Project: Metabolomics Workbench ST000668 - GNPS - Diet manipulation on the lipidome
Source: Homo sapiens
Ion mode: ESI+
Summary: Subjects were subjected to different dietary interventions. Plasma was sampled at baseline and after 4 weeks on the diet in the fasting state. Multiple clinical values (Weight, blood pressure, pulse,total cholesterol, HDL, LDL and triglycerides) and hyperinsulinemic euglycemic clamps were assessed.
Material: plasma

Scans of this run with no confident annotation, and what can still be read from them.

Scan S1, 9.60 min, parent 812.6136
  mz:786.599, h:1000, assignment:C44H85NO8P+ (C2H2 lost)
  mz:812.616, h:935, assignment:precursor
  mz:801.682, h:846
  mz:184.073, h:418, assignment:C5H15NO4P+
  mz:758.568, h:169, assignment:C42H81NO8P+ (C4H6 lost)
  mz:197.080, h:29
  mz:795.633, h:23
Result: Ion formula probably C46H87NO8P+.

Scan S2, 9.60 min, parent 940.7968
  mz:940.793, h:1000, assignment:precursor
  mz:905.760, h:647, assignment:C59H101O6+ (H2O + NH3 lost)
  mz:812.617, h:532
  mz:603.534, h:287, assignment:C39H71O4+
  mz:786.601, h:246
  mz:801.684, h:199, assignment:C50H91NO6+•
  mz:577.519, h:176, assignment:C37H69O4+
  mz:623.501, h:91, assignment:C41H67O4+
  mz:621.487, h:83
  mz:923.766, h:70, assignment:C59H103O7+ (NH3 lost)
  mz:285.221, h:59, assignment:C20H29O+
  mz:184.074, h:55
  mz:625.518, h:53, assignment:C41H69O4+
  mz:758.568, h:35
  mz:579.536, h:31, assignment:C37H71O4+
  mz:605.553, h:28
  mz:649.517, h:26
  mz:267.211, h:23
  mz:311.237, h:18
  mz:922.779, h:18
  mz:641.513, h:15
  mz:339.290, h:14
Result: Ion formula probably C59H106NO7+.

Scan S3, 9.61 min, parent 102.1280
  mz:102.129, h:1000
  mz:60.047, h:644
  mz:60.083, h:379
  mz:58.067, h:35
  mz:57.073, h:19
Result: Ion formula probably C6H16N+.

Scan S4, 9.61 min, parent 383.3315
  mz:383.330, h:1000, assignment:precursor
  mz:197.132, h:152, assignment:C15H17+
  mz:157.102, h:108, assignment:C12H13+
  mz:365.304, h:83
  mz:365.333, h:55
  mz:69.070, h:24, assignment:C5H9+
Result: Ion formula probably C27H43O+.
Ranked candidates for C27H42O [M+H]+: 24% CC(C)CCCC(C)C1CCC2C3=CC=C4CC(O)C=CC4(C)C3CCC21C; 8% CC(C)CCCC(C)C1CC=C2C3=C(CCC21C)C1(C)CCC(O)CC1=CC3; 7% C=C1CCC2CC12C#CC1(O)CCCC2(C)C(C(C)CCCC(C)C)CCC12; 6% CC(C)CCCC(C)C1CCC2C3=CC=C4CC(O)CCC4(C)C3=CCC21C; 4% Phycomysterol B, CC(C)C(C)CCC(C)C1CCC2c3ccc4c(c3CCC21C)CCC(O)C4; 51% not listed

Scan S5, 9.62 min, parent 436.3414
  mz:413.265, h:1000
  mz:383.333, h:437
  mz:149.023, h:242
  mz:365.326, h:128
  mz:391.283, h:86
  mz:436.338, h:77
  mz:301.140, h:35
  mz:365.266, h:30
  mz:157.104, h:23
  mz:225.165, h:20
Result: Ion formula probably C26H46NO4+. This scan alone may not settle the call. Much of the strong signal is not assigned to this ion.

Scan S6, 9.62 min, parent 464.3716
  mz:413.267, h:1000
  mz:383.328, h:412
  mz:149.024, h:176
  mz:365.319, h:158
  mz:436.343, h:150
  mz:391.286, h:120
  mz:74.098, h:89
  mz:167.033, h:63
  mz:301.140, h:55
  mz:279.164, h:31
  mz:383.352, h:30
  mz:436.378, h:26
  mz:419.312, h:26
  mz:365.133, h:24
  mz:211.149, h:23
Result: Ion formula probably C28H50NO4+. This scan alone may not settle the call.

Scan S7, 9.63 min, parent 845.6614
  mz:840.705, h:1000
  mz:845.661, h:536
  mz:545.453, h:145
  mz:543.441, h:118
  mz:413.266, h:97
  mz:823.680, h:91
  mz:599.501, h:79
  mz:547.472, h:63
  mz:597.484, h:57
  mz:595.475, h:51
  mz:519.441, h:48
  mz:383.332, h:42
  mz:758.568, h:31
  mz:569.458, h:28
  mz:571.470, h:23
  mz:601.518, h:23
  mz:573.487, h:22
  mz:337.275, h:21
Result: Ion formula probably C53H90NaO6+. Much of the strong signal is not assigned to this ion.

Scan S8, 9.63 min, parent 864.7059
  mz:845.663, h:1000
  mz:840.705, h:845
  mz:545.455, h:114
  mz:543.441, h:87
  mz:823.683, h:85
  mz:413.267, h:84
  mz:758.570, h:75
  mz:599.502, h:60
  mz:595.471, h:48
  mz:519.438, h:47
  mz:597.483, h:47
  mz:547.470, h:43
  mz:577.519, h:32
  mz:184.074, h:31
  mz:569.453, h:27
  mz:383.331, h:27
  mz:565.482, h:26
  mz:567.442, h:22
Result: Ion formula probably C55H94NO6+.

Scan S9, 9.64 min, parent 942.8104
  mz:942.809, h:1000, assignment:precursor
  mz:907.776, h:938, assignment:C59H103O6+ (H2O + NH3 lost)
  mz:605.550, h:676, assignment:C39H73O4+
  mz:884.741, h:612, assignment:C56H100O7+•
  mz:845.662, h:236
  mz:840.705, h:233, assignment:C53H94NO6+
  mz:625.519, h:163, assignment:C41H69O4+
  mz:573.486, h:132, assignment:C37H65O4+
  mz:575.502, h:130, assignment:C37H67O4+
  mz:623.503, h:98
  mz:577.518, h:86, assignment:C37H69O4+
  mz:864.705, h:72
  mz:285.221, h:72, assignment:C20H29O+
  mz:867.705, h:63
  mz:651.533, h:60
  mz:603.532, h:58, assignment:C39H71O4+
  mz:599.505, h:46, assignment:C39H67O4+
  mz:864.758, h:46
  mz:597.486, h:34
  mz:601.522, h:33
  mz:884.572, h:33
  mz:925.774, h:31
Result: Ion formula probably C59H108NO7+.

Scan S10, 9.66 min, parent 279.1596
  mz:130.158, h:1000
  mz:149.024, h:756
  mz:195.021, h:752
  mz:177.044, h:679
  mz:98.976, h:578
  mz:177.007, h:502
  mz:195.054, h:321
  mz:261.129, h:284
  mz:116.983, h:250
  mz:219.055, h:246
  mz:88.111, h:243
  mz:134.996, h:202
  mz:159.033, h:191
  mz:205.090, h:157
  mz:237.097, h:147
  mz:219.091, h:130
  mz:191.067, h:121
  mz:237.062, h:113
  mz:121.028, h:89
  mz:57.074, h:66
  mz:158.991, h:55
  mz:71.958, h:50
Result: C16H23O4+; most likely C16H22O4 as [M+H]+. No structure assigned. Much of the strong signal is not assigned to this ion.

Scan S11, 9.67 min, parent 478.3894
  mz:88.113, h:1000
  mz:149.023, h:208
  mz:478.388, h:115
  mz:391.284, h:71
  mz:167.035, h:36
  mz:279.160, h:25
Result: Ion formula probably C29H52NO4+.

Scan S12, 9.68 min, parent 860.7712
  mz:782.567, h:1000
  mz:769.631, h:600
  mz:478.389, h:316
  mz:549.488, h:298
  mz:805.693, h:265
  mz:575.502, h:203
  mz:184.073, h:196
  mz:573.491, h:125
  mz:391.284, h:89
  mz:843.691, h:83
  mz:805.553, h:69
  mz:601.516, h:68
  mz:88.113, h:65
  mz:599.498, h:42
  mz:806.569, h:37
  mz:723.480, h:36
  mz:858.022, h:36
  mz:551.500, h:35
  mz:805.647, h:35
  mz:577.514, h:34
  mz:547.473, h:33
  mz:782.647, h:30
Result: Ion formula probably C54H102NO6+.

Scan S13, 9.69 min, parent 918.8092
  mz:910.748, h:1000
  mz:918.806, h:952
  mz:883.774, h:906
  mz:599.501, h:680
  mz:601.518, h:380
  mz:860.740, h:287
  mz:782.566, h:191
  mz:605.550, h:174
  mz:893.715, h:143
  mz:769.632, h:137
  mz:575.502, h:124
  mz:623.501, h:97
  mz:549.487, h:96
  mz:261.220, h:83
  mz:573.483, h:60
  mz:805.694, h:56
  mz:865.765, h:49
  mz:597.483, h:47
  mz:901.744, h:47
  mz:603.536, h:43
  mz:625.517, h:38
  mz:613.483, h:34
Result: Ion formula probably C57H108NO7+.

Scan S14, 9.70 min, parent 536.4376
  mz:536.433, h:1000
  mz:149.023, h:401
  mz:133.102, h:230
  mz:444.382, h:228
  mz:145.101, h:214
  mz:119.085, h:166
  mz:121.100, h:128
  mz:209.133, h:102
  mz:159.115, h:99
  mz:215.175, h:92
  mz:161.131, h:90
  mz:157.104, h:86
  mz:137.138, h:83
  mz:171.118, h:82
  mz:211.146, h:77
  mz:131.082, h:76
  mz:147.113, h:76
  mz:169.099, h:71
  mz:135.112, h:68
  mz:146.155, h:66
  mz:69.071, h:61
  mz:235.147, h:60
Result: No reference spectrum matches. Formula: undetermined. Small ions: 171.118 C13H15+, 145.101 C11H13+, 135.112 C5H15N2O2+, 133.102 C10H13+, 121.100 C9H13+, 119.085 C9H11+.

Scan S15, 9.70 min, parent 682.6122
  mz:369.350, h:1000, assignment:C27H45+
  mz:536.435, h:867
  mz:444.371, h:220
  mz:149.023, h:156, assignment:C8H5O3+
  mz:157.102, h:145, assignment:C12H13+
  mz:367.338, h:133, assignment:C27H43+
  mz:297.240, h:127, assignment:C18H33O3+
  mz:682.608, h:122, assignment:precursor
  mz:665.585, h:120, assignment:C45H77O3+ (NH3 lost)
  mz:159.116, h:114
  mz:467.360, h:109
  mz:147.115, h:108
  mz:145.100, h:104, assignment:C11H13+
  mz:143.088, h:102
  mz:135.115, h:86
  mz:175.148, h:86, assignment:C13H19+
  mz:183.115, h:82
  mz:647.638, h:82
  mz:133.101, h:81, assignment:C10H13+
  mz:169.102, h:80, assignment:C13H13+
  mz:173.132, h:80, assignment:C13H17+
  mz:185.132, h:76, assignment:C14H17+
Result: Probably CE 18:2;O, C45H76O3, as [M+NH4]+.

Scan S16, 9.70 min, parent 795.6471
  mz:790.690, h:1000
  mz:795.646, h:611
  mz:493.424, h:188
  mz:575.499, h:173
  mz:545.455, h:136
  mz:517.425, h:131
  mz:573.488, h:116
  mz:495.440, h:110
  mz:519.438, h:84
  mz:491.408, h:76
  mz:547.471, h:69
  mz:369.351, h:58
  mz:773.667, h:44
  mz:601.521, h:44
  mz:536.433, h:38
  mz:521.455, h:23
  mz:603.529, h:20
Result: Ion formula probably C49H88NaO6+.

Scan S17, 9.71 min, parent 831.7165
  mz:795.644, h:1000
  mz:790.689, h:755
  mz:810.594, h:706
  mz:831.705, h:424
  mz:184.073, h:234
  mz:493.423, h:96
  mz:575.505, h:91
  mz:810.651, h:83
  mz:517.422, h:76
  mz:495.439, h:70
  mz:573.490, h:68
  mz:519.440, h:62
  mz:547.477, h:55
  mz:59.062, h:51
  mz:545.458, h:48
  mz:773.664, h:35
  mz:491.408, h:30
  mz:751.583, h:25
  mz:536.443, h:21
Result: Ion formula probably C51H95N2O6+. This ion alone may not settle the call. Much of the strong signal is not assigned to this ion.

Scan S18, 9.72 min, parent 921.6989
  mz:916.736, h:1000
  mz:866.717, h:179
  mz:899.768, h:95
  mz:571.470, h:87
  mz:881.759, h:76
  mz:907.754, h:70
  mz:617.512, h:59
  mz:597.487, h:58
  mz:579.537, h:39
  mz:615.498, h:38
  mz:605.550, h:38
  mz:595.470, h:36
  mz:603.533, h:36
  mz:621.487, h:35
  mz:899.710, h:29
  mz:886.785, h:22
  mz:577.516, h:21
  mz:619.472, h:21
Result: The ion is C59H94NaO6+. This ion alone may not settle the call.

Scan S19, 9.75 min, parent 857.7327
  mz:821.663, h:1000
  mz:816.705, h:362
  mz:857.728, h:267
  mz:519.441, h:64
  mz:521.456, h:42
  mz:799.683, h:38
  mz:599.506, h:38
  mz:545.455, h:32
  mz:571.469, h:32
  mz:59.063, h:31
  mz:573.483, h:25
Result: Ion formula probably C53H97N2O6+. This ion alone may not settle the call. Much of the strong signal is not assigned to this ion.

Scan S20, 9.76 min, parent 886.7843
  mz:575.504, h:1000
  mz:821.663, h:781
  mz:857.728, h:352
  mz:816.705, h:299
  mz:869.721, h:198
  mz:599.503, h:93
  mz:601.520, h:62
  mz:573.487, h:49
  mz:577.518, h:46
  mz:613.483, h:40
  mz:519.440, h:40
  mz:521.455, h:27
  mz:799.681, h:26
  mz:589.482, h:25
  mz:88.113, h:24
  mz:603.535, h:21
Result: The ion is C56H104NO6+.

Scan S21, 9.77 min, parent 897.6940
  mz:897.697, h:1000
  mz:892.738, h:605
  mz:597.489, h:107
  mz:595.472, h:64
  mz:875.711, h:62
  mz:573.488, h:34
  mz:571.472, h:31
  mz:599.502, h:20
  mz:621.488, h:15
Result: The ion is C57H94NaO6+.

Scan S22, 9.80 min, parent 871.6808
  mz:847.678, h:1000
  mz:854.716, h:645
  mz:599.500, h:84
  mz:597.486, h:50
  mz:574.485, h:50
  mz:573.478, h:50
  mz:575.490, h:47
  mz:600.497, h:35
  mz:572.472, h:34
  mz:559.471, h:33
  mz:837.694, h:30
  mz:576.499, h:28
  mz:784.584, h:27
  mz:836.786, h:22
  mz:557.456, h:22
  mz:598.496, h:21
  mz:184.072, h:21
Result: Ion formula probably C55H92NaO6+.
